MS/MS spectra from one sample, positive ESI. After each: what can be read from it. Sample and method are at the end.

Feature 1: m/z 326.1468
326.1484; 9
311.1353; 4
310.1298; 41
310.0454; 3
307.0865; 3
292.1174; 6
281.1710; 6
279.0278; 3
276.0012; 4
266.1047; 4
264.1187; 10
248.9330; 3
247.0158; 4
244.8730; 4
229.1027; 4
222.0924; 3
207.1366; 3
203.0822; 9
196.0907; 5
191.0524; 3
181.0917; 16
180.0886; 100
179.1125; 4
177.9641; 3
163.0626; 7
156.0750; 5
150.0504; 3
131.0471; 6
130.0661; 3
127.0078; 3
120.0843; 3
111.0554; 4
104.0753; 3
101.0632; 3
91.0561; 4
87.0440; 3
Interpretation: Ion formula probably C13H20N5O5+. Confidence 0.57. tR 39 s.
Fragment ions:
- m/z 111.0554 C5H7N2O+
- m/z 131.0471 C4H7N2O3+
- m/z 163.0626 C7H7N4O+
- m/z 180.0886 C7H10N5O+
- m/z 203.0822 C11H11N2O2+
- m/z 326.1484 C13H20N5O5+ precursor

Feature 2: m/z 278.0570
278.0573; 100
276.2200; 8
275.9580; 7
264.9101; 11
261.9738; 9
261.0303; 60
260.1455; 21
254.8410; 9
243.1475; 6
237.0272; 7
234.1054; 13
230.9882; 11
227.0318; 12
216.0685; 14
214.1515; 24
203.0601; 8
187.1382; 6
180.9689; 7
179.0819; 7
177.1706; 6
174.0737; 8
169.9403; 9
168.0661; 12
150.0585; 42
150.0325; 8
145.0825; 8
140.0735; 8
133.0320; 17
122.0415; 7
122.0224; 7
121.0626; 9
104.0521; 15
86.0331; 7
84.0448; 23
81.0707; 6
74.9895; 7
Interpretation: Ion formula probably C10H13N3NaO3S+. This ion alone may not settle the call. tR 40 s.

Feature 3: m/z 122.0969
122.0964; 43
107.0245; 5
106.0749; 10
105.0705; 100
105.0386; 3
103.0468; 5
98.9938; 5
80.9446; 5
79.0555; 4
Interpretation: Composition C8H12N+; not identified further. Likely class: Benzene and substituted derivatives. This scan alone may not settle the call. Confidence 0.98. tR 43 s.
Fragment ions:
- m/z 105.0705 C8H9+ loss of NH3
- m/z 122.0964 C8H12N+ precursor

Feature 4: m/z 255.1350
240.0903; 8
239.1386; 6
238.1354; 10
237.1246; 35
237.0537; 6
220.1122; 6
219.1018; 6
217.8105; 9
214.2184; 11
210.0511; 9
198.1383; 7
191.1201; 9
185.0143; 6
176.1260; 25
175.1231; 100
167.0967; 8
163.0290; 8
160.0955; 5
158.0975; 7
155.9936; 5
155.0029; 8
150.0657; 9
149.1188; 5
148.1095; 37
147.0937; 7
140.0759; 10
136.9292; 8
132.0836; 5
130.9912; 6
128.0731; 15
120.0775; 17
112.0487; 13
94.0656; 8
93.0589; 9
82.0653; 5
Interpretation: Likely pyrraline, NC(CCCCn1c(C=O)ccc1CO)C(=O)O or a close isomer (C12H18N2O4, [M+H]+). Confidence 0.76. tR 49 s.
Fragment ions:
- m/z 82.0653 C5H8N+
- m/z 94.0656 C6H8N+
- m/z 147.0937 C9H11N2+
- m/z 158.0975 C11H12N+ loss of CH7NO4
- m/z 175.1231 C11H15N2+ loss of CH4O4
- m/z 191.1201 C11H15N2O+ loss of CH2O2 + H2O
- m/z 237.1246 C12H17N2O3+ loss of H2O
Structure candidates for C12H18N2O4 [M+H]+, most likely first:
- pyrraline, NC(CCCCn1c(C=O)ccc1CO)C(=O)O: 47%
- none of these: 53%

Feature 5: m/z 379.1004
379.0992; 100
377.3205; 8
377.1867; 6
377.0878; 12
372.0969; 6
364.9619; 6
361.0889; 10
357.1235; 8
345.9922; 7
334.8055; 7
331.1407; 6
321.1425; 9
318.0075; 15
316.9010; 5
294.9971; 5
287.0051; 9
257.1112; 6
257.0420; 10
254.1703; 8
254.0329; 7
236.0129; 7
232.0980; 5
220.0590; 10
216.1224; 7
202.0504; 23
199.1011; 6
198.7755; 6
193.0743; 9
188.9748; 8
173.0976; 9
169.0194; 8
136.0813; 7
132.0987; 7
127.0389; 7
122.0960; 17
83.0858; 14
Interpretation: Composition C16H20NaO9+; not identified further. This ion alone may not settle the call. tR 53 s.

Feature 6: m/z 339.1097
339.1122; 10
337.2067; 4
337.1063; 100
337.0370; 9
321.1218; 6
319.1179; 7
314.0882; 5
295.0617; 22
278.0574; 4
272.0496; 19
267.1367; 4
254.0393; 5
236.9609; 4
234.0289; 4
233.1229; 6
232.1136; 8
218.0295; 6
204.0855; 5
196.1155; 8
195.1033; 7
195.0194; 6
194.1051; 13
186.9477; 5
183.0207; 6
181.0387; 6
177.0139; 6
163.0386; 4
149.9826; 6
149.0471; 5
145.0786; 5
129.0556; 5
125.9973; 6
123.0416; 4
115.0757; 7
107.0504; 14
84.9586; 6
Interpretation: Ion formula probably C16H19O8+. This ion alone may not settle the call. Much of the strong signal is not assigned to this ion. tR 55 s.

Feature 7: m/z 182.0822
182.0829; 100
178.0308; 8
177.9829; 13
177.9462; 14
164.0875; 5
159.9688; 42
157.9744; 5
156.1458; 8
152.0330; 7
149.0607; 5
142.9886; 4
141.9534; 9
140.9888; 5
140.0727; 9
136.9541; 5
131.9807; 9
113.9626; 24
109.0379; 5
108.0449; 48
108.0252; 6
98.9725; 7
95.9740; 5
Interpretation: Composition C9H12NO3+; not identified further. This scan alone may not settle the call. tR 67 s.

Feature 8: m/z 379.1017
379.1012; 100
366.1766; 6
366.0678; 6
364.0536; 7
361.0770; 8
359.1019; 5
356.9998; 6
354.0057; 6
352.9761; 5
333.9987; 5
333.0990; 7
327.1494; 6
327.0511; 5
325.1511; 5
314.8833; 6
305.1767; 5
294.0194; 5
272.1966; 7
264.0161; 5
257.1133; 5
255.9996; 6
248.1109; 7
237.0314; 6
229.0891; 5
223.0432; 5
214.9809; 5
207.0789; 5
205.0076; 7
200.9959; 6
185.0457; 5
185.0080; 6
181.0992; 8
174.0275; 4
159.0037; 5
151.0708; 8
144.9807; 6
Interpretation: Composition C16H20NaO9+; not identified further. This ion alone may not settle the call. tR 109 s.

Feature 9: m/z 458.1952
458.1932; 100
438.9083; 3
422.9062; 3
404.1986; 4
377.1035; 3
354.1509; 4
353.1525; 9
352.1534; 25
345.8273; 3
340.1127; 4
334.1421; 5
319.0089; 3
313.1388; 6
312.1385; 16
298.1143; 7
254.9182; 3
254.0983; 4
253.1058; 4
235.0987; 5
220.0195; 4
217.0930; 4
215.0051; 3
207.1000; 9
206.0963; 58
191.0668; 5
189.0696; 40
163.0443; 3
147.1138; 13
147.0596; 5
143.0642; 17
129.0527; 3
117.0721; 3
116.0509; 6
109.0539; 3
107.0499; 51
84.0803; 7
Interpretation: Losses from the precursor: C6H10O4 to 312.1385. By mass alone: 84.0803 C5H10N+. tR 118 s.

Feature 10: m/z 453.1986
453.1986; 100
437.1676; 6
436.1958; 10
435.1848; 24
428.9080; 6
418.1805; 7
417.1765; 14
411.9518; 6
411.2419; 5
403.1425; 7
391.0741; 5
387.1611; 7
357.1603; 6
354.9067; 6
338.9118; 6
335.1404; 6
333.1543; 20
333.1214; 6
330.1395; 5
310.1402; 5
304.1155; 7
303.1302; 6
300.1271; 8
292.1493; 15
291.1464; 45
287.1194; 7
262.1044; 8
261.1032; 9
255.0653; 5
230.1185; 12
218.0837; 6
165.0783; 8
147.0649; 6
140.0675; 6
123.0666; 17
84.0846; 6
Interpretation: Formula candidates: C20H29N4O8+, score 0.39. Losses from the precursor: H2O to 435.1848, 2 H2O to 417.1765, C6H10O5 to 291.1464. tR 120 s.

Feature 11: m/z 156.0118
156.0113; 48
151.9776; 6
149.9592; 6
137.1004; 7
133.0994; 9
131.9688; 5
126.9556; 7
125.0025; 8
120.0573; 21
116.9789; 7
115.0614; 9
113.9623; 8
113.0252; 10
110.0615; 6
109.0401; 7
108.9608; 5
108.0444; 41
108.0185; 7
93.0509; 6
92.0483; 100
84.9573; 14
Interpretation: [M+H-H2O]+ of C6H7NO3S, probably Sulfanilic acid, Nc1ccc(S(=O)(=O)O)cc1. This scan alone may not settle the call. Confidence 0.72. tR 134 s.
Fragment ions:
- m/z 92.0483 C6H6N+ from *c1ccc(N)cc1
- m/z 108.0444 C6H6NO+ loss of OS
- m/z 156.0113 C6H6NO2S+ precursor
Structure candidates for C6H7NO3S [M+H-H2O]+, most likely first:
- Sulfanilic acid, Nc1ccc(S(=O)(=O)O)cc1: 72%
- Aniline-2-sulfonic acid, Nc1ccccc1S(=O)(=O)O: 3%
- none of these: 25%

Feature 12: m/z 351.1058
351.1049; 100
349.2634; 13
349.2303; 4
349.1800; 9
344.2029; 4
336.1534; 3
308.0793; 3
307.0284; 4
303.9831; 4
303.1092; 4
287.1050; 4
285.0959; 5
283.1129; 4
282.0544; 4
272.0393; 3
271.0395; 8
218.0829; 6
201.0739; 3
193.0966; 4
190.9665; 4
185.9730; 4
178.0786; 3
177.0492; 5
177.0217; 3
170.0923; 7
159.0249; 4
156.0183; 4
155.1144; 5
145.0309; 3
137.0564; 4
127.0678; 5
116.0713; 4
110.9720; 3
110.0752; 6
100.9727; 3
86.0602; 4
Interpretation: By mass alone: 116.0713 C5H10NO2+, 86.0602 C4H8NO+. tR 137 s.

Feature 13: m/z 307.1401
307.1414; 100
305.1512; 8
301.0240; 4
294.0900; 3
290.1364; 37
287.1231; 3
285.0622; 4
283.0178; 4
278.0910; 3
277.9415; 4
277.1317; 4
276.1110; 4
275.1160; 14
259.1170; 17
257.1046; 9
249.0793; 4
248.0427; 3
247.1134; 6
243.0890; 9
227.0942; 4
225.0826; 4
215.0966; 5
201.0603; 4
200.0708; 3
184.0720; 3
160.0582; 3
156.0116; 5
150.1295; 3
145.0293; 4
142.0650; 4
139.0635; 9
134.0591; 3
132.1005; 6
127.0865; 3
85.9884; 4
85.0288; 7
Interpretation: Formula candidates: C14H19N4O4+, score 0.35. Losses from the precursor: CH4O to 275.1160. By mass alone: 150.1295 C10H16N+. tR 144 s.

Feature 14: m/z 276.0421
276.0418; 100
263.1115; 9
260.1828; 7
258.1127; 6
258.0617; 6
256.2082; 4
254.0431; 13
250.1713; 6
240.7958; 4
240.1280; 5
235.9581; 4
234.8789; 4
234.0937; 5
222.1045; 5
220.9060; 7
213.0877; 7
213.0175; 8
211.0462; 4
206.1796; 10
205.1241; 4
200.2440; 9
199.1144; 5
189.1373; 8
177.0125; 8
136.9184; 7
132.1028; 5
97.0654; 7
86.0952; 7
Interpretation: Composition C10H11N3NaO3S+; not identified further. This ion alone may not settle the call. tR 162 s.

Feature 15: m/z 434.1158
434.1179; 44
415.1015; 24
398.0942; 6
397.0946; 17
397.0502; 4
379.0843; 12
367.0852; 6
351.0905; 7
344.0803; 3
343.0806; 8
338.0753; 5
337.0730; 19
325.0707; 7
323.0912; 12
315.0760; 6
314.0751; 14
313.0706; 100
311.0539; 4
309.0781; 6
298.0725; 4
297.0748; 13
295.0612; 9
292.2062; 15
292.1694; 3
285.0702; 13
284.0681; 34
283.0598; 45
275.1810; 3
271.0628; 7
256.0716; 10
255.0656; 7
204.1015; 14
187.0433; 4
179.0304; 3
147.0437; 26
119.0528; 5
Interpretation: Reads as metal adduct ion. Confidence 0.51. tR 164 s.

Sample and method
Species: Homo sapiens
Instrument: impact
Run details: clinical group: healthy; extract: ethanol-water (9:1); time: day 24; material: feces; method: C18 reverse phase, ESI positive, Maxis Impact HD
Title: Malawi Legume Study
